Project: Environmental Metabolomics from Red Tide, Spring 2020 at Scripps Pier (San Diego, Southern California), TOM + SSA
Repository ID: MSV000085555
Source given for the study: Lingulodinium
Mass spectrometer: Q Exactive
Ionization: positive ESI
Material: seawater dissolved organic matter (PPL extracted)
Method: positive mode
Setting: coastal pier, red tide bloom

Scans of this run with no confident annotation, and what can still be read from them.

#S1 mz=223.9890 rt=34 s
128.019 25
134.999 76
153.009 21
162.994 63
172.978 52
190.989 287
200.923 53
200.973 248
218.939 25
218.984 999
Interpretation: Reads as metal adduct ion. Confidence 0.58.

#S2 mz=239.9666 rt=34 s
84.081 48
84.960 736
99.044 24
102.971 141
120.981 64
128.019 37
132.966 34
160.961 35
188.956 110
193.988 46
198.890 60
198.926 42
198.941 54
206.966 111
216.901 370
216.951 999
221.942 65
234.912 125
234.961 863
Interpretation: Reads as inorganic or metal-containing ion. Confidence 0.80.

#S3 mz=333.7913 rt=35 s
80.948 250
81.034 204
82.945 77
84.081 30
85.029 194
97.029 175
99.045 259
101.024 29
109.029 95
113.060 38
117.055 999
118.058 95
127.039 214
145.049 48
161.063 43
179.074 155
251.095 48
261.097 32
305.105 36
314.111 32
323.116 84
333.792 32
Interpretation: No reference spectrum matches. Formula: undetermined. Fragments with one fitting formula: 127.039 C6H7O3+, 117.055 C5H9O3+, 109.029 C6H5O2+, 99.045 C5H7O2+, 97.029 C5H5O2+, 85.029 C4H5O2+.

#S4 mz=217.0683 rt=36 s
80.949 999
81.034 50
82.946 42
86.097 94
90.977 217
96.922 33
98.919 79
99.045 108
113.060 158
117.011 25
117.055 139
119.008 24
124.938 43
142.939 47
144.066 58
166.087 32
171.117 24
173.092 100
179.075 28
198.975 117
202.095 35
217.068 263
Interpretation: Reads as inorganic or metal-containing ion. Confidence 0.80.

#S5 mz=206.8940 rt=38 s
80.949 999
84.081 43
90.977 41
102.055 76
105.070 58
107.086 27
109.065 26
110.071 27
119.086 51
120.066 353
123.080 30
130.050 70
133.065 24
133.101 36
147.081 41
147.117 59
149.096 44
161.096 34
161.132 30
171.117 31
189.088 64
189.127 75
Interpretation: Reads as salt cluster ion (CHO2Cl2Na4+). A better scan would help confirm this. Confidence 0.92.

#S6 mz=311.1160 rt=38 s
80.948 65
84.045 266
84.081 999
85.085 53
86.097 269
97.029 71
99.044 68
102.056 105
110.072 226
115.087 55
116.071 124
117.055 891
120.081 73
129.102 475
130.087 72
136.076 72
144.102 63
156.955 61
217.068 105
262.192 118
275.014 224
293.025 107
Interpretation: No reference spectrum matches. Formula: undetermined. Fragments with one fitting formula: 144.102 C7H14NO2+, 136.076 C8H10NO+, 130.087 C6H12NO2+, 129.102 C6H13N2O+, 117.055 C5H9O3+, 116.071 C5H10NO2+, 115.087 C5H11N2O+, 110.072 C5H8N3+, 102.056 C4H8NO2+, 99.044 C5H7O2+, 97.029 C5H5O2+, 86.097 C5H12N+.

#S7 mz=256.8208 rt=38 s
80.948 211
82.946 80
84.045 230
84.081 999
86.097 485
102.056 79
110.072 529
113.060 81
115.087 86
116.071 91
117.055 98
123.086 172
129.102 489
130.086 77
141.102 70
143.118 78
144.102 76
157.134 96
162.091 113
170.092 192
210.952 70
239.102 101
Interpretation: Reads as inorganic or metal-containing ion. A better scan would help confirm this. Confidence 0.78.

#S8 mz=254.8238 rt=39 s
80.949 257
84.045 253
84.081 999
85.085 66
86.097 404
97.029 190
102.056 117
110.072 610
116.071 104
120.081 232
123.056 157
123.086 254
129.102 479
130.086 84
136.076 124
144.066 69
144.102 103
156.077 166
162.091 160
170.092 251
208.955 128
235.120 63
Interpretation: Reads as inorganic or metal-containing ion. A better scan would help confirm this. Confidence 0.78.

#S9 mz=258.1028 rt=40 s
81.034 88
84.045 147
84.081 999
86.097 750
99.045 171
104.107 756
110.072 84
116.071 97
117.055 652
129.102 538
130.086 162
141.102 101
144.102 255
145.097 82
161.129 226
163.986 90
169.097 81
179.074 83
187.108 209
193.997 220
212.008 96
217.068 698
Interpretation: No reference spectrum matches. Formula: undetermined. Fragments with one fitting formula: 169.097 C8H13N2O2+, 145.097 C6H13N2O2+, 141.102 C7H13N2O+, 129.102 C6H13N2O+, 110.072 C5H8N3+, 104.107 C5H14NO+, 99.045 C5H7O2+, 86.097 C5H12N+, 84.081 C5H10N+, 84.045 C4H6NO+.

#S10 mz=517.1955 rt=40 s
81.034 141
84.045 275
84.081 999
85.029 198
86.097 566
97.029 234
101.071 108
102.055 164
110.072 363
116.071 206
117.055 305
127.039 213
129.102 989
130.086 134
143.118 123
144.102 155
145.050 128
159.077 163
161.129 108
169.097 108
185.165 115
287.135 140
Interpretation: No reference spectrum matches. Formula: undetermined. Fragments with one fitting formula: 169.097 C8H13N2O2+, 161.129 C7H17N2O2+, 159.077 C6H11N2O3+, 145.050 C6H9O4+, 144.102 C7H14NO2+, 143.118 C7H15N2O+, 130.086 C6H12NO2+, 129.102 C6H13N2O+, 127.039 C6H7O3+, 117.055 C5H9O3+, 116.071 C5H10NO2+, 110.072 C5H8N3+, 102.055 C4H8NO2+, 101.071 C4H9N2O+, 97.029 C5H5O2+, 86.097 C5H12N+, 85.029 C4H5O2+, 84.045 C4H6NO+, 81.034 C5H5O+.

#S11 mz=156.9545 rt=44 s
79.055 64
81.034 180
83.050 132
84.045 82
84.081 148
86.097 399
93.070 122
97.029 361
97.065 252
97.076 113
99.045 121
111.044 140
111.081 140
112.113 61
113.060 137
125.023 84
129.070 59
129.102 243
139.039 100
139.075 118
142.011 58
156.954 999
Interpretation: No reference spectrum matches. Formula: undetermined.

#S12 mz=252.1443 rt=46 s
84.045 47 C4H6NO+
84.081 141 C5H10N+
86.097 196 C5H12N+
104.107 999 C5H14NO+
110.072 42
116.071 24
120.081 42
129.102 89
130.086 31
132.102 183 C6H14NO2+
144.102 25
161.128 21
192.102 78
252.143 852 precursor
Interpretation: Likely formula C10H22NO6 ([M]+, ion C10H22NO6+). A better scan would help confirm this. Confidence 0.74.
Structure candidates for C10H22NO6 [M]+, most likely first: C[N+](C)(C)CCOC(=O)C(O)C(O)C(O)CO (in silico) 0.14; none of these 0.86

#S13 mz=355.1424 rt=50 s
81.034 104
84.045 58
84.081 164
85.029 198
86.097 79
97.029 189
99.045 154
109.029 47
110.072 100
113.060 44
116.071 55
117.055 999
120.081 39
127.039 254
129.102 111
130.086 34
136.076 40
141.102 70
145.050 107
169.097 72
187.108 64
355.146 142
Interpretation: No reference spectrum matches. Formula: undetermined. Fragments with one fitting formula: 169.097 C8H13N2O2+, 145.050 C6H9O4+, 141.102 C7H13N2O+, 129.102 C6H13N2O+, 127.039 C6H7O3+, 117.055 C5H9O3+, 116.071 C5H10NO2+, 110.072 C5H8N3+, 99.045 C5H7O2+, 97.029 C5H5O2+, 86.097 C5H12N+, 85.029 C4H5O2+, 84.081 C5H10N+, 84.045 C4H6NO+, 81.034 C5H5O+.

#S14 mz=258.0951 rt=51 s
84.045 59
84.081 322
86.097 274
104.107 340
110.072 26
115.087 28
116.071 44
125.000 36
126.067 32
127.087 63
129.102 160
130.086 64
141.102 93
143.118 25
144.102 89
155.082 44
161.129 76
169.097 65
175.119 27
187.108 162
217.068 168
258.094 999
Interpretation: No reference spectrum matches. Candidate ion formulas, none certain: C15H16NOS+ (38% of fragment height). Fragments with one fitting formula: 155.082 C7H11N2O2+, 144.102 C7H14NO2+, 130.086 C6H12NO2+, 127.087 C6H11N2O+, 126.067 C5H8N3O+, 116.071 C5H10NO2+, 115.087 C5H11N2O+, 110.072 C5H8N3+, 104.107 C5H14NO+, 86.097 C5H12N+, 84.081 C5H10N+, 84.045 C4H6NO+.

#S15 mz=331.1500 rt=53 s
84.045 70 C4H6NO+
84.081 401 C5H10N+
86.097 209 C5H12N+
102.055 38 C4H8NO2+
110.072 51
116.071 35 C5H10NO2+
129.102 500 C6H13N2O+
130.050 57 C5H8NO3+
143.118 62 C7H15N2O+
144.102 45 C7H14NO2+
147.076 93 C5H11N2O3+
157.134 48 C8H17N2O+
161.092 40 C6H13N2O3+
161.129 40 C7H17N2O2+
171.113 37 C8H15N2O2+
218.150 39
225.087 91 C10H13N2O4+
267.097 54 C12H15N2O5+
271.092 34 C11H15N2O6+
273.108 146 C11H17N2O6+
316.126 89 C13H20N2O7+•
331.150 999 precursor
Interpretation: Likely formula C14H22N2O7 ([M+H]+, ion C14H23N2O7+). A better scan would help confirm this. Confidence 0.81.

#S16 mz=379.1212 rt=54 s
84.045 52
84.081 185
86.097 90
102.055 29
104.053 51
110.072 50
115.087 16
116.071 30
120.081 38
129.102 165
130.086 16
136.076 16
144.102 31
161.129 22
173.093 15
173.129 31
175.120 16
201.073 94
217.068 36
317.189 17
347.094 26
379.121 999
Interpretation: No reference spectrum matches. Formula: undetermined. Losses from the precursor: CH4O to 347.094, C6H10O5 to 217.068. Fragments with one fitting formula: 173.129 C8H17N2O2+, 173.093 C7H13N2O3+, 161.129 C7H17N2O2+, 144.102 C7H14NO2+, 136.076 C8H10NO+, 130.086 C6H12NO2+, 129.102 C6H13N2O+, 116.071 C5H10NO2+, 115.087 C5H11N2O+, 110.072 C5H8N3+, 102.055 C4H8NO2+, 86.097 C5H12N+, 84.081 C5H10N+, 84.045 C4H6NO+.

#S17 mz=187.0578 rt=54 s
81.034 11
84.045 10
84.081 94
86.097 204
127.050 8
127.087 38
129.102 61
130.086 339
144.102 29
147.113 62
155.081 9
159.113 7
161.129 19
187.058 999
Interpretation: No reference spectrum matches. Formula: undetermined.

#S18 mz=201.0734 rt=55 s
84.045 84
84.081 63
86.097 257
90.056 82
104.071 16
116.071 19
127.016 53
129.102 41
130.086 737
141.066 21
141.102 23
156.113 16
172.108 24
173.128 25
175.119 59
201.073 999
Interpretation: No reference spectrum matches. Formula: undetermined. Fragments with one fitting formula: 84.045 C4H6NO+.

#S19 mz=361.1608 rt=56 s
84.045 51 C4H6NO+
84.081 154 C5H10N+
86.097 180 C5H12N+
102.055 35 C4H8NO2+
110.072 41
129.102 178 C6H13N2O+
130.050 52 C5H8NO3+
144.102 44 C7H14NO2+
147.076 80 C5H11N2O3+
157.134 40 C8H17N2O+
159.077 44 C6H11N2O3+
161.128 45 C7H17N2O2+
173.092 43 C7H13N2O3+
173.128 62 C8H17N2O2+
187.144 62 C9H19N2O2+
244.106 41 C10H16N2O5+•
268.105 52 C12H16N2O5+•
269.113 254 C12H17N2O5+
296.100 79 C13H16N2O6+•
328.126 97 C14H20N2O7+•
346.137 53 C14H22N2O8+•
361.161 999 precursor
Interpretation: Likely formula C15H24N2O8 ([M+H]+, ion C15H25N2O8+). Class: Carboxylic acids and derivatives. Confidence 0.88.

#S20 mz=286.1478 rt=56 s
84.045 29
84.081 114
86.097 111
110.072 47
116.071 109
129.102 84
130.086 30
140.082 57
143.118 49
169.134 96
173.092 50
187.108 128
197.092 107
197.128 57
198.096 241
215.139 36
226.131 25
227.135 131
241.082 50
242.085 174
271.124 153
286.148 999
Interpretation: The ion is C13H21N2O5+. Class: Carboxylic acids and derivatives. The selected precursor is its M+1 isotope peak. Confidence 0.95.

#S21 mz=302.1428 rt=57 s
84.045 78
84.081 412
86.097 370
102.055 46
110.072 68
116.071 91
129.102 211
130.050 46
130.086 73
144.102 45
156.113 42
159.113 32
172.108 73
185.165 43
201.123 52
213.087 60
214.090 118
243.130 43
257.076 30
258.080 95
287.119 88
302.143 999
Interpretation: Likely formula C13H20N2O6 ([M+H]+, ion C13H21N2O6+). Class: Carboxylic acids and derivatives. The selected precursor is its M+1 isotope peak. Confidence 0.91.

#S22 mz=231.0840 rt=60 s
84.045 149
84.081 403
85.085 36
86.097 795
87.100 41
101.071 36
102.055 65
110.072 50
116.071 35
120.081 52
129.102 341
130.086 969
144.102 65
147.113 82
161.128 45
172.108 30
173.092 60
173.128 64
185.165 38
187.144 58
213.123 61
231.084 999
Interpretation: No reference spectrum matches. Formula: undetermined. Fragments with one fitting formula: 173.092 C7H13N2O3+, 110.072 C5H8N3+, 102.055 C4H8NO2+, 84.081 C5H10N+, 84.045 C4H6NO+.
